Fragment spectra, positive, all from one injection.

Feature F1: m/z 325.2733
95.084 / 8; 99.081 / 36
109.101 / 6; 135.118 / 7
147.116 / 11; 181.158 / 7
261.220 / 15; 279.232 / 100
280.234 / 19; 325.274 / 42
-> A weak lead: FA 18:2;O ethyl ester, C20H36O3, [M+H]+. RT = 10.3 min.
Peak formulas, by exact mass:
325.274 = precursor
279.232 = C18H31O2+ (C2H6O lost)
261.220 = C18H29O+ (C2H8O2 lost)
181.158 = C12H21O+ (C8H16O2 lost)
147.116 = C11H15+ (C9H22O3 lost)
109.101 = C8H13+
99.081 = C6H11O+

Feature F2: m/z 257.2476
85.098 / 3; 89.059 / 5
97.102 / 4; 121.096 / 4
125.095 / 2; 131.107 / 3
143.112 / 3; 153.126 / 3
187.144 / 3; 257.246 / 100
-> The ion is C16H33O2+. Possibly formed in the source. RT = 10.3 min

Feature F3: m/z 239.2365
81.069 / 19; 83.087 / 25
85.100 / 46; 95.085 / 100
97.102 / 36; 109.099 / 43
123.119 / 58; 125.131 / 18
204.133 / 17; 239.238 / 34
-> Likely formula C16H32O2 ([M+H-H2O]+, ion C16H31O+). Likely class: Fatty Acyls. This scan alone may not settle the call. RT = 10.3 min.
Candidates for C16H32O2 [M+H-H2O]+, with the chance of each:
42% Palmitic acid, CCCCCCCCCCCCCCCC(=O)O
3% 2,3-dimethyltetradecanoic acid, CCCCCCCCCCCC(C)C(C)C(=O)O
55% not listed
Peak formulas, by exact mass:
239.238 = precursor
97.102 = C7H13+ (C9H18O lost)
95.085 = C7H11+ (C9H20O lost)
85.100 = C6H13+ (C10H18O lost)
81.069 = C6H9+ (C10H22O lost)

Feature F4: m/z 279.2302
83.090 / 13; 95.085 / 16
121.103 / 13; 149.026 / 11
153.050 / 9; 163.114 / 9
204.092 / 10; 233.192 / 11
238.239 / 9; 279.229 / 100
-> Tentative composition C18H31O2+. This scan alone may not settle the call. RT = 10.3 min

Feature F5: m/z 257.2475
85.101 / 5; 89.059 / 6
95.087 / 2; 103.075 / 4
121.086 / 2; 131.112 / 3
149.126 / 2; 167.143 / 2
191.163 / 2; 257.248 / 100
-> The ion is C16H33O2+. Possibly formed in the source. RT = 10.3 min

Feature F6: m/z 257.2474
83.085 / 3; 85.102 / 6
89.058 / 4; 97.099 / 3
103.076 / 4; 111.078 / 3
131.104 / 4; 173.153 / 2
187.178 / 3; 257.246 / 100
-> The ion is C16H33O2+. Possibly formed in the source. RT = 10.3 min

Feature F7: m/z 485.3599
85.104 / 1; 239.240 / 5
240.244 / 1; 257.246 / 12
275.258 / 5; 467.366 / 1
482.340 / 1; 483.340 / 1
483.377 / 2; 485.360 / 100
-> Tentative composition C29H50NaO4+. This ion alone may not settle the call. RT = 10.3 min

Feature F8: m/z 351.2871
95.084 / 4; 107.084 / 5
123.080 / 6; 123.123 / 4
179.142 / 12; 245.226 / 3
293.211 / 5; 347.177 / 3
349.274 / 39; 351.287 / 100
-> Tentative composition C20H40NaO3+. This ion alone may not settle the call. RT = 10.4 min

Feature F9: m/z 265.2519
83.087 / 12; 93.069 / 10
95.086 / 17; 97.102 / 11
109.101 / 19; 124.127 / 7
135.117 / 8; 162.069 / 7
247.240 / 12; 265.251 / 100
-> The ion is C18H33O+. RT = 10.4 min

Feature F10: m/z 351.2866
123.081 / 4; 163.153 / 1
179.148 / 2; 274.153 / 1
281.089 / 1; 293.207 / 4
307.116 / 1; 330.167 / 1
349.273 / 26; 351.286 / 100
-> The ion is C20H40NaO3+. This ion alone may not settle the call. RT = 10.4 min

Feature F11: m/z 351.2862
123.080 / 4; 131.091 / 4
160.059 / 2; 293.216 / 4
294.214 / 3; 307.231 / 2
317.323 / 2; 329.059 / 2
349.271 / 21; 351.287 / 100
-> The ion is C20H40NaO3+. This ion alone may not settle the call. RT = 10.4 min

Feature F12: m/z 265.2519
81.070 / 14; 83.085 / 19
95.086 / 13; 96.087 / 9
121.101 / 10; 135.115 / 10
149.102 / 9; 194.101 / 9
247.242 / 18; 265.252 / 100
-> The ion is C18H33O+. RT = 10.4 min

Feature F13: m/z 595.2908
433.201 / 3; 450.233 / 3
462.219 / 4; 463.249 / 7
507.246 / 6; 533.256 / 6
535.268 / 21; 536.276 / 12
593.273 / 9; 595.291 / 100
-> Tentative composition C35H39N4O5+. Likely class: Tetrapyrroles and derivatives. RT = 10.4 min.
Peak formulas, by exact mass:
595.291 = precursor
535.268 = C33H35N4O3+ (C2H4O2 lost)
433.201 = C28H25N4O+ (C7H14O4 lost)

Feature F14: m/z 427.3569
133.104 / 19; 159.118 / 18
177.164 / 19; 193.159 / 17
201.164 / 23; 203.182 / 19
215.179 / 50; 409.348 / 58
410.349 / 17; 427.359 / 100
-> No annotation. RT = 10.4 min

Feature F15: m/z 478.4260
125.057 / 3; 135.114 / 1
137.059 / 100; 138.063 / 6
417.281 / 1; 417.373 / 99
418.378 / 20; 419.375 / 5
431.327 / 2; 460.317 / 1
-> Formula candidates: C30H56NO3+ 0.51. The first would be C30H55NO3 as [M+H]+. If C30H56NO3+: fragments: 417.373 C28H49O2+, 137.059 C8H9O2+. RT = 10.4 min

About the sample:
Sample origin: Mus musculus
Instrument: maXis
Project: CalTech murine model autism study
